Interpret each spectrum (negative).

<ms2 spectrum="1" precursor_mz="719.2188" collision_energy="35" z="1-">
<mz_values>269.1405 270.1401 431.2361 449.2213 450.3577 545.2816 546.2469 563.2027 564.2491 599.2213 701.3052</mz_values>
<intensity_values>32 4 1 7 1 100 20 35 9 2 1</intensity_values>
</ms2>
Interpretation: Tentative formulas, best first: C26H45N2O17P2-, score 0.22. Elutes at 3154 s.

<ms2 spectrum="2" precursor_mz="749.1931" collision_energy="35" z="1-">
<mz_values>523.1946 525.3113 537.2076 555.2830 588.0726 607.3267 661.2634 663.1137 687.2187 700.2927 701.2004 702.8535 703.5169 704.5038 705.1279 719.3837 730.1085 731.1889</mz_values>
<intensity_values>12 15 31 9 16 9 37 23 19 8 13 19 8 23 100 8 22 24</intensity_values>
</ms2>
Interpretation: Ion formula probably C34H37O19-. Elutes at 3165 s.

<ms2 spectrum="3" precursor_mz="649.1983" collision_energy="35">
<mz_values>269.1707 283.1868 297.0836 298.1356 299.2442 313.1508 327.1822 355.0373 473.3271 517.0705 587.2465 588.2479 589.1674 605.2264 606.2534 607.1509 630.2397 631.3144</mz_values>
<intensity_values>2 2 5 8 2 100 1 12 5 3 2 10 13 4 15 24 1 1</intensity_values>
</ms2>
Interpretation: Tentative formulas, best first: C38H31F2N2O4S-, score 0.32. The spectrum may be mixed. Elutes at 3170 s.

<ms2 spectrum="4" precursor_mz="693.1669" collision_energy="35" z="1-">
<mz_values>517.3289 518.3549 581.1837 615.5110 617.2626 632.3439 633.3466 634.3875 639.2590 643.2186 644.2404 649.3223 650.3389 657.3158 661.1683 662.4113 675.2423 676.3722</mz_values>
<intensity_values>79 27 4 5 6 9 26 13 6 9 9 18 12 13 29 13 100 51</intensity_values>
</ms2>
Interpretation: Ion formula probably C31H33O18-. Some main peaks are unassigned, so the spectrum may be mixed. Elutes at 3170 s.

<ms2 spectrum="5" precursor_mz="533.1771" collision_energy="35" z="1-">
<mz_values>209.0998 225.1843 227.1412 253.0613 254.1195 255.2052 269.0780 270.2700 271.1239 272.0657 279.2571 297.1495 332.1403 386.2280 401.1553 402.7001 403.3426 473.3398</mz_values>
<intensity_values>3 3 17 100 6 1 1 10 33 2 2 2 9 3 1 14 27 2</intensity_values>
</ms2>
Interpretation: Tentative formulas, best first: C17H33N4O13S-, score 0.25. Elutes at 3191 s.

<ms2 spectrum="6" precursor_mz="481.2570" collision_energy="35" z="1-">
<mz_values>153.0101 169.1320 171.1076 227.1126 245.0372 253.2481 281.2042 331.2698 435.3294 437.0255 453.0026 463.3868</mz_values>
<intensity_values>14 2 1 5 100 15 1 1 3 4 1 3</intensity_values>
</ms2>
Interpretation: Tentatively the lipid LPG 16:1 (C22H43O9P, [M-H]-). Elutes at 3782 s.
Peak assignments: 245.0372 = C13H10O3P-

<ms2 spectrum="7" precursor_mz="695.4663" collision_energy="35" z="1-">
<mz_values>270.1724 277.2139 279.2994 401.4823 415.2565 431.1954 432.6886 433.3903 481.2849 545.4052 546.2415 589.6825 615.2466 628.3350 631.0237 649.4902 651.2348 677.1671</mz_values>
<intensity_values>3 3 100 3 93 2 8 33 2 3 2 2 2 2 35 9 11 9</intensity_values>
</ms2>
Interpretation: Ion formula probably C39H68O8P-. A better scan would help confirm this. Some main peaks are unassigned, so the spectrum may be mixed. Elutes at 4096 s.

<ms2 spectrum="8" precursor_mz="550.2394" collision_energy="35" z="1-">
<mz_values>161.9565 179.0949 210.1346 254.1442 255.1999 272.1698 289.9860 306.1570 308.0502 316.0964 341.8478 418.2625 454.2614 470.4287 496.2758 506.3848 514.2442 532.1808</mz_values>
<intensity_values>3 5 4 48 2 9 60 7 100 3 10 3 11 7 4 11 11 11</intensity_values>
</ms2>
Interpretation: Tentative formulas, best first: C28H41NO6PS-, score 0.09. Elutes at 4229 s.

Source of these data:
Listed for the study as a whole: Petroselinum crispum, blank sample
MS platform: LTQ-FT (Thermo Fisher Scientific)
Sample metadata: treatment: greenhouse grown, 34S labeled; organism: Petroselinum crispum; tissue: shoot; cultivar: Paramount
Dataset: LC-MS analysis of parsley
Accession: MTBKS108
